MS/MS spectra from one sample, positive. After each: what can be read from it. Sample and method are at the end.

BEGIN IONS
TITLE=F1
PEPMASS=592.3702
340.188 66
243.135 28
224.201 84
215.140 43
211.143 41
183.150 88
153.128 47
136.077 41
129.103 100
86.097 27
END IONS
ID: Small ions: 86.097 C5H12N+. Commonly read as 86.097 (leucine or isoleucine immonium), though other structures fit. No formula scored well. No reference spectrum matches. Retention 379 s.

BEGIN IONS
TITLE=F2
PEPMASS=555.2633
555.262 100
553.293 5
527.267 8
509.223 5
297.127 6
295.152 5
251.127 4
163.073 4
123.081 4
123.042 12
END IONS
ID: Mass differences fit CO to 527.267, C2H6O to 509.223. No formula scored well. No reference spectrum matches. Retention 393 s.

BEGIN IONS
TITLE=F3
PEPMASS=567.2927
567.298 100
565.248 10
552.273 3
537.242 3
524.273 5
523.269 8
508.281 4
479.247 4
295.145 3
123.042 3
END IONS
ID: No formula scored well. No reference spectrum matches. Retention 438 s.

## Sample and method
Species: Ceratotherium simum simum
MS platform: maXis
Study design: Untargeted metabolomics of fecal extracts from southern white rhinoceros sampled as numbered animals and wells.
Preparation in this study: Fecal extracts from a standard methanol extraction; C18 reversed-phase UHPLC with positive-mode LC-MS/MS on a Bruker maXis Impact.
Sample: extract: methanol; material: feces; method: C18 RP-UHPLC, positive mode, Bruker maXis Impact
Study: SD Zoo - TheWilds - Maxis
